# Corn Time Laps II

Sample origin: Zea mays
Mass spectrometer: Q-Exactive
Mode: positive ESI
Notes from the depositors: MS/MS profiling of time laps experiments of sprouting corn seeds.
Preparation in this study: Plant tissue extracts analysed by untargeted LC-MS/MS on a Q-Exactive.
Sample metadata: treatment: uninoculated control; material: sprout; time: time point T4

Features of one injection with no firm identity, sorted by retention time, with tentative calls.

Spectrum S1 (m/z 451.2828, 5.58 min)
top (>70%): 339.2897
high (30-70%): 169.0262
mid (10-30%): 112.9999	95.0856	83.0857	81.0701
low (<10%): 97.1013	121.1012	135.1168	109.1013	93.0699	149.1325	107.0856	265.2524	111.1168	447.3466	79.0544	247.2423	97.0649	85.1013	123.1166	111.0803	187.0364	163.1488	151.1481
[M+H]+ of C22H43O7P; a weak lead is CCCCCCCCC=CCCCCCCCC(=O)OCC(O)COP(=O)(O)OC or something close to it. Class: Glycerophospholipids.
Chance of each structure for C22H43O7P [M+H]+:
  0.63 CCCCCCCCC=CCCCCCCCC(=O)OCC(O)COP(=O)(O)OC
  0.08 CCCCCCCCC=CCCCCCCCC(=O)OC(CO)COP(=O)(O)OC
  0.29 something else
Fragment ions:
  81.0701 C6H9+
  83.0857 C6H11+
  93.0699 C7H9+
  95.0856 C7H11+
  97.1013 C7H13+
  109.1013 C8H13+
  112.9999 CH6O4P+
  121.1012 C9H13+
  135.1168 C10H15+
  149.1325 C11H17+
  169.0262 C4H10O5P+
  339.2897 C21H39O3+

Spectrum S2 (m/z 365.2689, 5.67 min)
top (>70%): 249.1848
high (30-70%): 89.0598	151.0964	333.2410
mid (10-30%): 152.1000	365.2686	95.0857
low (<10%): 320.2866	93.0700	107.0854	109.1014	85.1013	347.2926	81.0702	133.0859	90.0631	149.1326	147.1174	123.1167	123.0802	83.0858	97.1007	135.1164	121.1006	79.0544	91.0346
C22H37O4+; most likely C22H36O4 as [M+H]+. No structure assigned.
Fragment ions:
  79.0544 C6H7+
  81.0702 C6H9+
  83.0858 C6H11+
  85.1013 C6H13+
  93.0700 C7H9+
  95.0857 C7H11+
  97.1007 C7H13+
  107.0854 C8H11+
  109.1014 C8H13+
  121.1006 C9H13+
  123.0802 C8H11O+
  123.1167 C9H15+
  135.1164 C10H15+
  147.1174 C11H15+
  149.1326 C11H17+
  151.0964 C6H15O4+
  249.1848 C16H25O2+
  333.2410 C21H33O3+ (CH4O lost)
  365.2686 precursor

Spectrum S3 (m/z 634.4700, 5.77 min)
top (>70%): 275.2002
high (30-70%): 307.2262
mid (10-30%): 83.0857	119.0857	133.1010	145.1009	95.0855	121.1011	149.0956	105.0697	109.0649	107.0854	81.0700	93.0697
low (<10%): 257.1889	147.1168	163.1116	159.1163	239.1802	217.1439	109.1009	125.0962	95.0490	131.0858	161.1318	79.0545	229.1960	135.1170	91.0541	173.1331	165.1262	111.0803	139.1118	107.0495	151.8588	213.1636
Ion formula probably C37H64NO7+.
Fragment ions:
  79.0545 C6H7+
  81.0700 C6H9+
  83.0857 C6H11+
  91.0541 C7H7+
  93.0697 C7H9+
  95.0490 C6H7O+
  95.0855 C7H11+
  105.0697 C8H9+
  107.0854 C8H11+
  109.0649 C7H9O+
  109.1009 C8H13+
  111.0803 C7H11O+
  119.0857 C9H11+
  121.1011 C9H13+
  125.0962 C8H13O+
  131.0858 C10H11+
  133.1010 C10H13+
  135.1170 C10H15+
  145.1009 C11H13+
  147.1168 C11H15+
  149.0956 C10H13O+
  159.1163 C12H15+
  161.1318 C12H17+
  163.1116 C11H15O+
  173.1331 C13H17+
  217.1439 C11H21O4+
  229.1960 C17H25+
  239.1802 C18H23+
  257.1889 C18H25O+
  275.2002 C18H27O2+
  307.2262 C19H31O3+

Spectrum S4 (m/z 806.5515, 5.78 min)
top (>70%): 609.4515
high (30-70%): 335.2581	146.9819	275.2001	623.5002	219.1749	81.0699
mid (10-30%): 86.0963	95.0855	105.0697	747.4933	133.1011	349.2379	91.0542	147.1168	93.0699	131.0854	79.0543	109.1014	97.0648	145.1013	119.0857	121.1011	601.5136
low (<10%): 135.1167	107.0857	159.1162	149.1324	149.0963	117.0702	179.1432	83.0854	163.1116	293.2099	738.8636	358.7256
By mass alone: 159.1162 C12H15+, 149.1324 C11H17+, 147.1168 C11H15+, 145.1013 C11H13+, 135.1167 C10H15+, 133.1011 C10H13+, 131.0854 C10H11+, 121.1011 C9H13+, 119.0857 C9H11+, 109.1014 C8H13+, 107.0857 C8H11+, 105.0697 C8H9+, 97.0648 C6H9O+, 95.0855 C7H11+, 93.0699 C7H9+, 91.0542 C7H7+, 86.0963 C5H12N+, 81.0699 C6H9+, 79.0543 C6H7+. Commonly read as 91.0542 (benzyl or tropylium), 86.0963 (leucine or isoleucine immonium), though other structures fit.

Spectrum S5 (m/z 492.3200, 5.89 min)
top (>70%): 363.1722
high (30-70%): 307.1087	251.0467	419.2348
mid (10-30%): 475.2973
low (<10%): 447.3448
Ranked ion formulas (unconfirmed): C30H42N3O3+ (97% of fragment height).

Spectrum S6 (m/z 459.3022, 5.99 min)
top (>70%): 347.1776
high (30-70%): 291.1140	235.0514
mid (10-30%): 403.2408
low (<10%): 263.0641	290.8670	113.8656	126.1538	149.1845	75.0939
C28H44O3P+; most likely C28H43O3P as [M+H]+. No structure assigned. Class: Benzene and substituted derivatives.
Chance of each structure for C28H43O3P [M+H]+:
  0.49 bis(2,4-ditert-butylphenyl) hydrogen phosphite, CC(C)(C)c1ccc(OP(O)Oc2ccc(C(C)(C)C)cc2C(C)(C)C)c(C(C)(C)C)c1
  0.03 bis(3,5-ditert-butylphenyl) hydrogen phosphite, CC(C)(C)c1cc(OP(O)Oc2cc(C(C)(C)C)cc(C(C)(C)C)c2)cc(C(C)(C)C)c1
  0.03 bis(3,4-ditert-butylphenyl) hydrogen phosphite, CC(C)(C)c1ccc(OP(O)Oc2ccc(C(C)(C)C)c(C(C)(C)C)c2)cc1C(C)(C)C
  0.45 something else
Fragment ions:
  235.0514 C12H12O3P+
  291.1140 C16H20O3P+
  347.1776 C20H28O3P+
  403.2408 C24H36O3P+ (C4H8 lost)

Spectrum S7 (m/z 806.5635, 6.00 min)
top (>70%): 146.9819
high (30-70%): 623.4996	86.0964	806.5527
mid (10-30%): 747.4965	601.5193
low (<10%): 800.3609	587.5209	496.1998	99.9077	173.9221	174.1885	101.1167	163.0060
Ion formula probably C44H82NNaO8P+. Class: Glycerophospholipids.
Fragment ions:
  86.0964 C5H12N+
  146.9819 C2H5NaO4P+
  587.5209 C42H67O+
  747.4965 C41H73NaO8P+ (C3H9N lost)

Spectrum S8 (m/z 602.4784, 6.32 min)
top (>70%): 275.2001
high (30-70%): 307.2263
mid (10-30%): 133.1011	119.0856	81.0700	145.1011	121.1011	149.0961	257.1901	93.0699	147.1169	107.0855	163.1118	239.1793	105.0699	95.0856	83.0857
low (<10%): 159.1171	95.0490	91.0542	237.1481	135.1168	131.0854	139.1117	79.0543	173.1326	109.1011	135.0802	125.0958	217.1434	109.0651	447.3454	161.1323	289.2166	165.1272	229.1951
Ion formula probably C37H64NO5+.
Fragment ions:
  79.0543 C6H7+
  81.0700 C6H9+
  83.0857 C6H11+
  91.0542 C7H7+
  93.0699 C7H9+
  95.0490 C6H7O+
  95.0856 C7H11+
  105.0699 C8H9+
  107.0855 C8H11+
  109.0651 C7H9O+
  109.1011 C8H13+
  119.0856 C9H11+
  121.1011 C9H13+
  125.0958 C8H13O+
  131.0854 C10H11+
  133.1011 C10H13+
  135.0802 C9H11O+
  135.1168 C10H15+
  139.1117 C9H15O+
  145.1011 C11H13+
  147.1169 C11H15+
  149.0961 C10H13O+
  159.1171 C12H15+
  161.1323 C12H17+
  163.1118 C11H15O+
  165.1272 C11H17O+
  173.1326 C13H17+
  217.1434 C11H21O4+
  229.1951 C17H25+
  237.1481 C14H21O3+
  239.1793 C18H23+
  257.1901 C18H25O+
  275.2001 C18H27O2+
  289.2166 C19H29O2+
  307.2263 C19H31O3+
  447.3454 C28H47O4+

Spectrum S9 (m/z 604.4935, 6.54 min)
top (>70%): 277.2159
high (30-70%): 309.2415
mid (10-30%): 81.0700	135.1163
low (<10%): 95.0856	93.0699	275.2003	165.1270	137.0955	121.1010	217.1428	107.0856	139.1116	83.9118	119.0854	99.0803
Ion formula probably C37H66NO5+.
Fragment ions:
  81.0700 C6H9+
  93.0699 C7H9+
  95.0856 C7H11+
  107.0856 C8H11+
  121.1010 C9H13+
  135.1163 C10H15+
  137.0955 C9H13O+
  139.1116 C9H15O+
  165.1270 C11H17O+
  217.1428 C11H21O4+
  275.2003 C18H27O2+
  277.2159 C18H29O2+
  309.2415 C19H33O3+

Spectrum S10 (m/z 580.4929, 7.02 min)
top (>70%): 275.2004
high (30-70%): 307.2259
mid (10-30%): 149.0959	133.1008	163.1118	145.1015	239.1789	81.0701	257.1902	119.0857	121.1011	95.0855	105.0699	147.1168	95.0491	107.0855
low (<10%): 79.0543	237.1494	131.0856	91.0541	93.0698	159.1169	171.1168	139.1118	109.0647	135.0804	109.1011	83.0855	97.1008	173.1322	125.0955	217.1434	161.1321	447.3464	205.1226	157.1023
Ion formula probably C35H66NO5+.
Fragment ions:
  79.0543 C6H7+
  81.0701 C6H9+
  83.0855 C6H11+
  91.0541 C7H7+
  93.0698 C7H9+
  95.0491 C6H7O+
  95.0855 C7H11+
  97.1008 C7H13+
  105.0699 C8H9+
  107.0855 C8H11+
  109.0647 C7H9O+
  109.1011 C8H13+
  119.0857 C9H11+
  121.1011 C9H13+
  131.0856 C10H11+
  133.1008 C10H13+
  135.0804 C9H11O+
  139.1118 C9H15O+
  145.1015 C11H13+
  147.1168 C11H15+
  149.0959 C10H13O+
  159.1169 C12H15+
  163.1118 C11H15O+
  171.1168 C13H15+
  237.1494 C14H21O3+
  239.1789 C18H23+
  257.1902 C18H25O+
  275.2004 C18H27O2+
  307.2259 C19H31O3+

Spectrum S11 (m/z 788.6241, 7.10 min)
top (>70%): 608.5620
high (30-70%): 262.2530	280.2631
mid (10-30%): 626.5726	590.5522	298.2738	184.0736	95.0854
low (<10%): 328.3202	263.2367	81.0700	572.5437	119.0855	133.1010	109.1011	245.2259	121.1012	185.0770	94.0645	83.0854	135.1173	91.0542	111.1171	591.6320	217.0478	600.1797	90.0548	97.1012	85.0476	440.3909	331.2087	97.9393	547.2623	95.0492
Tentatively the lipid HexCer 38:1;O4 (C44H85NO10, [M+H]+).
Fragment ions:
  81.0700 C6H9+
  95.0854 C7H11+
  119.0855 C9H11+
  133.1010 C10H13+
  184.0736 C9H12O4+•
  262.2530 C18H32N+
  263.2367 C18H31O+
  280.2631 C18H34NO+
  298.2738 C18H36NO2+
  328.3202 C20H42NO2+
  590.5522 C38H72NO3+
  608.5620 C38H74NO4+
  626.5726 C38H76NO5+
